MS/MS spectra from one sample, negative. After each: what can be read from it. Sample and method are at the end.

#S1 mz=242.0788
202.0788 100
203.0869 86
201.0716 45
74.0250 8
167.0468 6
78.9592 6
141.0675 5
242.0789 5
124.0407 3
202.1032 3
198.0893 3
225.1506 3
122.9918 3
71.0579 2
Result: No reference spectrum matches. No confident formula. Small ions: 141.0675 C6H9N2O2-, 74.0250 C2H4NO2-. tR 313 s. Collision energy 50.

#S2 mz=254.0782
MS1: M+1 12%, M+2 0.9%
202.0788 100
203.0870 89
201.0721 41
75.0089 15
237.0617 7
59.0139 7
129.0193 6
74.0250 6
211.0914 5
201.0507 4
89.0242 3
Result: Ion formula C10H12N3O5-; adduct and structure open. This ion alone may not settle the call. Much of the strong signal is not assigned to this ion. tR 314 s. Collision energy 40.

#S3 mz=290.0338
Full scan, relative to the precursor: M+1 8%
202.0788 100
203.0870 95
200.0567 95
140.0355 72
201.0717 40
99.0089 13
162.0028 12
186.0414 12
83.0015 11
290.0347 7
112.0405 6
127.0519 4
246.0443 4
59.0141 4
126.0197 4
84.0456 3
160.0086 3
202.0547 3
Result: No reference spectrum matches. No confident formula. Small ions: 140.0355 C6H6NO3-, 112.0405 C5H6NO2-, 99.0089 C4H3O3-. tR 314 s. Collision energy 40.

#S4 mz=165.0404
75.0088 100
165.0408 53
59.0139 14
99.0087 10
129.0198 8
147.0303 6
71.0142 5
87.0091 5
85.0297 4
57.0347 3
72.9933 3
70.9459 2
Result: [M-H]- of C5H10O6, probably Xylonic acid, O=C(O)C(O)C(O)C(O)CO. Class: Organooxygen compounds. tR 314 s. Collision energy 40.
Candidates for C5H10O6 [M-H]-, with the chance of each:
- Xylonic acid, O=C(O)C(O)C(O)C(O)CO (78%)
- none of these (22%)
Peak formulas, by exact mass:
- m/z 59.0139 C2H3O2- acetate or sugar cross-ring ion
- m/z 71.0142 C3H3O2- (C2H6O4 lost)
- m/z 75.0088 C2H3O3- (C3H6O3 lost)
- m/z 87.0091 C3H3O3- (C2H6O3 lost)
- m/z 99.0087 C4H3O3- (CH6O3 lost)
- m/z 129.0198 C5H5O4- (2 H2O lost)
- m/z 147.0303 C5H7O5- (H2O lost)
- m/z 165.0408 C5H9O6- precursor

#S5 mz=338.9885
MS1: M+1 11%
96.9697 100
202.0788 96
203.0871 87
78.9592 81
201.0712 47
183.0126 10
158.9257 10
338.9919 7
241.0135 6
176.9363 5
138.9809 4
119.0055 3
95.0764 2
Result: Best ion formula, uncertain: C6H13O12P2-. Much of the strong signal is not assigned to this ion. tR 314 s. Collision energy 50.

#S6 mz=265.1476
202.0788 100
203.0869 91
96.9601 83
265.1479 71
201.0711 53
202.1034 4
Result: Ion formula C12H25O4S-; adduct and structure open. Much of the strong signal is not assigned to this ion. tR 315 s. Collision energy 40.

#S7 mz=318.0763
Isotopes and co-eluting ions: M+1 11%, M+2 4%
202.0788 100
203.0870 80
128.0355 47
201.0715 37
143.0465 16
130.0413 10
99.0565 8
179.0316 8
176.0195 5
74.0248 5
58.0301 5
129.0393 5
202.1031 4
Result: Tentatively NC(CSCN1C(=O)CCC1C(=O)O)C(=O)NCC(=O)O or a related isomer (C11H17N3O6S, [M-H]-). Class: Carboxylic acids and derivatives. A better scan would help confirm this. tR 315 s. Collision energy 40.
Candidates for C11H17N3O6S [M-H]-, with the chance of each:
- NC(CSCN1C(=O)CCC1C(=O)O)C(=O)NCC(=O)O (52%)
- none of these (48%)
Peak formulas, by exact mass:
- m/z 58.0301 C2H4NO-
- m/z 74.0248 C2H4NO2-
- m/z 99.0565 C4H7N2O-
- m/z 128.0355 C5H6NO3-
- m/z 143.0465 C5H7N2O3-
- m/z 176.0195 C5H6NO6-
- m/z 179.0316 C4H7N2O6-
- m/z 202.1031 C8H16N3OS-

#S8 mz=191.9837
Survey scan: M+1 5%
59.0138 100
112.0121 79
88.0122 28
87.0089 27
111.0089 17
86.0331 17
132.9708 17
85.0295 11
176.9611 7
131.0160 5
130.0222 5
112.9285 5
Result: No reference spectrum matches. No confident formula. Small ions: 87.0089 C3H3O3-, 59.0138 C2H3O2-. tR 315 s. Collision energy 40.

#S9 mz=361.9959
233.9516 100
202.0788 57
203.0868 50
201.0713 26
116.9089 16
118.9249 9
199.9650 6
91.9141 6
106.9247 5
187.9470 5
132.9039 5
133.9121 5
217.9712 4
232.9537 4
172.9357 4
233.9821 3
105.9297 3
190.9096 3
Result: Reads as inorganic or metal-containing ion. tR 316 s. Collision energy 40.

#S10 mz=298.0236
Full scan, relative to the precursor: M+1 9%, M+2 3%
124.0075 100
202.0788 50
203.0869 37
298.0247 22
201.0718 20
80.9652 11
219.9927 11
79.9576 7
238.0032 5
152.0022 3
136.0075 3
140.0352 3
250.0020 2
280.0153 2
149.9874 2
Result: Likely calcium adduct ion: CaC10H12NO7-. tR 316 s. Collision energy 40.

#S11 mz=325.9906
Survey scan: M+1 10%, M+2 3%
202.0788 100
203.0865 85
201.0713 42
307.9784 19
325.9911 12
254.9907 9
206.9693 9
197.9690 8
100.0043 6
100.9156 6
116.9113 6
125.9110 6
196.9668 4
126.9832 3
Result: Reads as inorganic or metal-containing ion. tR 317 s. Collision energy 40.

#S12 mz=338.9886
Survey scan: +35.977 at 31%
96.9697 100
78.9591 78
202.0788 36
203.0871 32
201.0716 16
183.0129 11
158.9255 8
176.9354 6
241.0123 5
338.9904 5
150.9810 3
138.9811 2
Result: Best ion formula, uncertain: C6H13O12P2-. tR 320 s. Collision energy 50.
Candidates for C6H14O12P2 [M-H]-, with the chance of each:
- 1,6-di-O-phosphono-fructose, O=C(COP(=O)(O)O)C(O)C(O)C(O)COP(=O)(O)O (45%)
- none of these (55%)
Peak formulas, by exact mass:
- m/z 78.9591 O3P-
- m/z 96.9697 H2O4P-
- m/z 241.0123 C6H10O8P- (H3PO4 lost)
- m/z 338.9904 C6H13O12P2- precursor

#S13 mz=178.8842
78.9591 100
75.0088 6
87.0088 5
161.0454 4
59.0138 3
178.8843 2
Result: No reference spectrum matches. No confident formula. tR 322 s. Collision energy 40.

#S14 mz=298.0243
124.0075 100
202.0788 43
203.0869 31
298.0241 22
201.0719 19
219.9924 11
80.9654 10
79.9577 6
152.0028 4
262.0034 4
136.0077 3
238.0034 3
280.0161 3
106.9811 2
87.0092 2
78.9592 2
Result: Likely calcium adduct ion: CaC10H12NO7-. tR 322 s. Collision energy 40.

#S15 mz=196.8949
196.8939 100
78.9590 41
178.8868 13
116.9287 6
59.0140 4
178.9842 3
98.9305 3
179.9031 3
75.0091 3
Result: Reads as inorganic or metal-containing ion. tR 323 s. Collision energy 40.

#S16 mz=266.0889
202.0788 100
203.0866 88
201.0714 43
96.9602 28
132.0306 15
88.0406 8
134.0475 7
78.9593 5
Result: Best ion formula, uncertain: C10H12N5O4-. Much of the strong signal is not assigned to this ion. The spectrum may be mixed. tR 323 s. Collision energy 50.

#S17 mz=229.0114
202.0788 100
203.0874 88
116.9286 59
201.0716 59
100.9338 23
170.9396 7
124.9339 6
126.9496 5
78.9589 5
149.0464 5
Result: Likely formula C5H11O8P ([M-H]-, ion C5H10O8P-). Much of the strong signal is not assigned to this ion. tR 323 s. Collision energy 30.

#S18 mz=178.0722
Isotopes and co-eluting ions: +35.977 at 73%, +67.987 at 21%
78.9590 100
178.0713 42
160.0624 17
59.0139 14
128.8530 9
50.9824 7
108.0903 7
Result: Ion formula C6H12NO5-; adduct and structure open. A better scan would help confirm this. Much of the strong signal is not assigned to this ion. tR 323 s. Collision energy 30.

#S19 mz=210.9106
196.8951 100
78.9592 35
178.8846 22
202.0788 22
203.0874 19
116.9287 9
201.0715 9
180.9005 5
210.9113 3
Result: Reads as inorganic or metal-containing ion. tR 324 s. Collision energy 40.

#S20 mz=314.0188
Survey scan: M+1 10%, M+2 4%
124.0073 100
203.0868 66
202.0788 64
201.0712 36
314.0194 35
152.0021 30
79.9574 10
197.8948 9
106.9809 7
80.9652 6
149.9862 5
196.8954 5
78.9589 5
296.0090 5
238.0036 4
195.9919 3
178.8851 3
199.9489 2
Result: Likely calcium adduct ion: CaC10H12NO8-. tR 324 s. Collision energy 40.

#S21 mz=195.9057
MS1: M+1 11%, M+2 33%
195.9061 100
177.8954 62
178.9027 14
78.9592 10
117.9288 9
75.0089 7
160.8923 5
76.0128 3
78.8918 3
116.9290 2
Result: Reads as inorganic or metal-containing ion. tR 325 s. Collision energy 40.

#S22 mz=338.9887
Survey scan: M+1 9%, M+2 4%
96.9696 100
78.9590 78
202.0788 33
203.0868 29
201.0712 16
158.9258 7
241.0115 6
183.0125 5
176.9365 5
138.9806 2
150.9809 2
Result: Best ion formula, uncertain: C6H13O12P2-. tR 325 s. Collision energy 50.
Candidates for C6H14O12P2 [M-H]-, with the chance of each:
- 1,6-di-O-phosphono-fructose, O=C(COP(=O)(O)O)C(O)C(O)C(O)COP(=O)(O)O (45%)
- none of these (55%)
Peak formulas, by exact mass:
- m/z 78.9590 O3P-
- m/z 96.9696 H2O4P-
- m/z 241.0115 C6H10O8P- (H3PO4 lost)

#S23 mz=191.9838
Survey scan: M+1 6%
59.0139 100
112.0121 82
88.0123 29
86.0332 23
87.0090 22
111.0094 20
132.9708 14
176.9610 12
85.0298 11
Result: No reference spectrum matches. No confident formula. Small ions: 87.0090 C3H3O3-. tR 326 s. Collision energy 40.

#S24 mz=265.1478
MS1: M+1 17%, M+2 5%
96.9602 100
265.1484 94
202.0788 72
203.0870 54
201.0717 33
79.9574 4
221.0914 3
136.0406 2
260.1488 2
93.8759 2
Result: [M-H]- of C12H26O4S; probably Dodecyl sulfate, CCCCCCCCCCCCOS(=O)(=O)O or a near isomer. tR 326 s. Collision energy 40.

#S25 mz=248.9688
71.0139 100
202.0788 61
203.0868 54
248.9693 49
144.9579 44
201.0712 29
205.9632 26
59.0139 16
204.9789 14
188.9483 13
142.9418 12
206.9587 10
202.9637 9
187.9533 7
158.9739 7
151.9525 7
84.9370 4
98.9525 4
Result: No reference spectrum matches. No confident formula. Mass differences fit HNCO to 205.9632, CO2 to 204.9789, C2H4O2 to 188.9483. tR 326 s. Collision energy 40.

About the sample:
Mass spectrometer: Thermo Orbitrap Exploris 120
Run type: pooled QC
Sample: chromatography: HILIC; Premier ZHILIC column (2.1 × 100 mm, 1.7 μm); material: Colon
Study: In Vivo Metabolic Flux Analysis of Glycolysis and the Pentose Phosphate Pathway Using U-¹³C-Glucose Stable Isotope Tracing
